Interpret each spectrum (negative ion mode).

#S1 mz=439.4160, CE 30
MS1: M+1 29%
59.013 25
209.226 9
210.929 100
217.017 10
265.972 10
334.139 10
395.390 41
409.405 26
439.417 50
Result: Ion formula C28H55O3-; adduct and structure open. tR 6.8 min.

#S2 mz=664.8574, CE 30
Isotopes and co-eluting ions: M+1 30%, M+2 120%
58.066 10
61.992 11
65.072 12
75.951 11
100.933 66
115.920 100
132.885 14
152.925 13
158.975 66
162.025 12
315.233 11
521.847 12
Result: Likely inorganic or metal-containing ion. A better scan would help confirm this. Estimated probability 0.78. tR 6.8 min.

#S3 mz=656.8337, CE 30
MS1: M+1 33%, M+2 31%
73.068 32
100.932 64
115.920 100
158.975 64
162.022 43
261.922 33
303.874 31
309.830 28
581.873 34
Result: Likely inorganic or metal-containing ion. Estimated probability 0.65. tR 6.8 min.

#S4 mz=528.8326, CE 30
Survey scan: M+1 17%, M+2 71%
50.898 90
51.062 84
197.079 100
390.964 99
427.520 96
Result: Likely inorganic or metal-containing ion. Estimated probability 0.65. tR 6.8 min.

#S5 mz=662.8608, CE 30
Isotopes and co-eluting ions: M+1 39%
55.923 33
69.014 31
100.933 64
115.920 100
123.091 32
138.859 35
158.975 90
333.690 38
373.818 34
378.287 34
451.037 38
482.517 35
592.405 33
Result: Likely inorganic or metal-containing ion. Estimated probability 0.65. tR 6.8 min.

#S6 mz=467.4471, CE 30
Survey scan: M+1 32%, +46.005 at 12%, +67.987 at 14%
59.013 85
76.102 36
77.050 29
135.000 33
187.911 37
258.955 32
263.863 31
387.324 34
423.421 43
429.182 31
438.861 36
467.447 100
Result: Ion formula probably C30H59O3-. Some main peaks are unassigned, so the spectrum may be mixed. tR 6.8 min.

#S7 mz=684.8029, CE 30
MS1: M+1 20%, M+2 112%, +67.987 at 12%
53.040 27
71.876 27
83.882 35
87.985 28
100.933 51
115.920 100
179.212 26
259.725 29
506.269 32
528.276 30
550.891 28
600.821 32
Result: Likely inorganic or metal-containing ion. Estimated probability 0.65. tR 6.9 min.

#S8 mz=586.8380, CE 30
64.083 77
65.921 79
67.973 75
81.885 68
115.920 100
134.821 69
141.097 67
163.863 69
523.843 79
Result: Likely inorganic or metal-containing ion. Estimated probability 0.65. The spectrum may be mixed. tR 6.9 min.

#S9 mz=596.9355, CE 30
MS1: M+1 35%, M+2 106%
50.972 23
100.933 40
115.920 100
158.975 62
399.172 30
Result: Likely inorganic or metal-containing ion. Estimated probability 0.65. tR 6.9 min.

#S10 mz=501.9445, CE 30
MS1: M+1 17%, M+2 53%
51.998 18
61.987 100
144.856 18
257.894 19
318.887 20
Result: Likely inorganic or metal-containing ion. Estimated probability 0.65. tR 6.9 min.

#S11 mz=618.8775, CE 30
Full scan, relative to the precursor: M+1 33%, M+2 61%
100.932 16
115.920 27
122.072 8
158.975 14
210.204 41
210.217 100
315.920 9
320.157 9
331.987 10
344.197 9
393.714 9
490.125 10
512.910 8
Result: Likely inorganic or metal-containing ion. A better scan would help confirm this. Estimated probability 0.78. tR 6.9 min.

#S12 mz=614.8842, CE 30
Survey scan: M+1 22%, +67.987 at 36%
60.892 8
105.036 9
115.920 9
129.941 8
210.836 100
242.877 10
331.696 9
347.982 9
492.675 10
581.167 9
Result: Likely inorganic or metal-containing ion. Estimated probability 0.65. tR 6.9 min.

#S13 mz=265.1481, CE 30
72.993 5 C2HO3-
86.954 5
96.959 9 HO4S-
136.936 7
265.148 100 C12H25O4S- (precursor)
Result: Ion formula probably C12H25O4S-. Class: Organic sulfuric acids and derivatives. Estimated probability 0.68. tR 6.9 min.
Possible structures for C12H26O4S [M-H]- (probability): 0.26 Dodecyl sulfate, CCCCCCCCCCCCOS(=O)(=O)O | 0.74 none of these

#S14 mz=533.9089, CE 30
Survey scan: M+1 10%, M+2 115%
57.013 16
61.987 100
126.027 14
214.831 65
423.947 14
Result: Likely inorganic or metal-containing ion. Estimated probability 0.65. tR 6.9 min.

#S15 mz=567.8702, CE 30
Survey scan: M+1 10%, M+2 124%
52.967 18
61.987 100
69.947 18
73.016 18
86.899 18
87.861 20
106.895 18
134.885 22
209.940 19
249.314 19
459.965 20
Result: Likely inorganic or metal-containing ion. Estimated probability 0.65. tR 6.9 min.

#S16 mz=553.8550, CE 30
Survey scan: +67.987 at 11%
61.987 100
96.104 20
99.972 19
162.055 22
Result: Likely inorganic or metal-containing ion. Estimated probability 0.65. tR 6.9 min.

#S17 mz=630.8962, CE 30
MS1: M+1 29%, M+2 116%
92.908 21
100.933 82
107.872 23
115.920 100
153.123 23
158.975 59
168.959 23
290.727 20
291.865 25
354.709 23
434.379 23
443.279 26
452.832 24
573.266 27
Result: Likely inorganic or metal-containing ion. Estimated probability 0.65. tR 6.9 min.

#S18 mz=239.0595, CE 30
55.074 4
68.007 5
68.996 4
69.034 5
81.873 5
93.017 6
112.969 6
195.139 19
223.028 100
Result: Candidate ion formulas, none certain: C11H12ClN2O2-, score 0.19; C8H15O6S-, score 0.08. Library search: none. tR 7.0 min.

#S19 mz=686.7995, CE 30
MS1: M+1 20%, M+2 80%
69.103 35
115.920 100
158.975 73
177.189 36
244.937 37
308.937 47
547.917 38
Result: Likely inorganic or metal-containing ion. Estimated probability 0.65. tR 7.0 min.

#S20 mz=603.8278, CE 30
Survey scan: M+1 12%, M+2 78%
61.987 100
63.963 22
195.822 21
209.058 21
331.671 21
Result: Likely inorganic or metal-containing ion. Estimated probability 0.65. tR 7.0 min.

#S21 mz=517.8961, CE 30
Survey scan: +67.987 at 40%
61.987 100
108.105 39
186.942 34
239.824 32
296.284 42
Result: Likely inorganic or metal-containing ion. Estimated probability 0.65. tR 7.0 min.

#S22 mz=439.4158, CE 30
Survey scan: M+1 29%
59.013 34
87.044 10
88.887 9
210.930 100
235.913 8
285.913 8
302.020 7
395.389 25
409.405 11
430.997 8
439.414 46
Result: Ion formula C28H55O3-; adduct and structure open. tR 7.0 min.

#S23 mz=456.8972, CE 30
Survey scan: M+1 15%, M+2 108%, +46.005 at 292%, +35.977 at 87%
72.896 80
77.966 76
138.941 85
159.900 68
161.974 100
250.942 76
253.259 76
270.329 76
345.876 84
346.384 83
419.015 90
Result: Likely inorganic or metal-containing ion. Estimated probability 0.65. tR 7.0 min.

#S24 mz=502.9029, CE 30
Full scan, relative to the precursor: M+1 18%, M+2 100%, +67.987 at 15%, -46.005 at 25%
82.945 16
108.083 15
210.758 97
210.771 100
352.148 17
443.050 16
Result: Likely inorganic or metal-containing ion. Estimated probability 0.65. tR 7.0 min.

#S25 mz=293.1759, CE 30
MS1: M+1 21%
67.966 9
104.030 10
117.043 10
143.988 9
191.169 8
193.160 13 C13H21O-
210.821 21
210.835 100
220.146 17 C14H20O2-•
221.154 53 C14H21O2-
236.105 67 C13H16O4-•
274.882 12
293.179 44
Result: Ion C17H25O4-, likely [M-H]- of C17H26O4; structure open. Estimated probability 0.80. tR 7.0 min.

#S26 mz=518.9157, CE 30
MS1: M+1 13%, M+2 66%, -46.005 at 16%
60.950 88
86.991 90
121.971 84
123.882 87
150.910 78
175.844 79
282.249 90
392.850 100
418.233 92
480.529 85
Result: Likely inorganic or metal-containing ion. Estimated probability 0.65. tR 7.0 min.

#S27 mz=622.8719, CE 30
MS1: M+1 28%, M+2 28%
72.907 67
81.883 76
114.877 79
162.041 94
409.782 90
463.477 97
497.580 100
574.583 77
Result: Likely inorganic or metal-containing ion. Estimated probability 0.65. tR 7.0 min.

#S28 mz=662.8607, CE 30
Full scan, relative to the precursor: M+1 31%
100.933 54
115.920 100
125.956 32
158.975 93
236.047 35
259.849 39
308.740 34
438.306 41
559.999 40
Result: Likely inorganic or metal-containing ion. Estimated probability 0.65. tR 7.0 min.

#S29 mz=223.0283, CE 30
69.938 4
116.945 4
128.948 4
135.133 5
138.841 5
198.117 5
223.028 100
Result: Likely inorganic or metal-containing ion. Estimated probability 0.65. tR 7.0 min.

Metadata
Instrument: Thermo Q Exactive HF-X Orbitrap
Preparation in this study: Plasma fractionated by FPLC (Superose 6); lipids extracted with MTBE/methanol/water with SPLASH internal standard; reversed-phase C30 LC-MS, Q Exactive HF-X, polarity switching, 200-1400 m/z.
This injection: run type: pooled QC; method: reversed phase C30, polarity switching; material: Blood (plasma); chromatography: Reversed phase; Thermo Accucore C30 (150 x 2.1 mm, 2.6 µm); sample source: Plasma VLDL Fraction
Title: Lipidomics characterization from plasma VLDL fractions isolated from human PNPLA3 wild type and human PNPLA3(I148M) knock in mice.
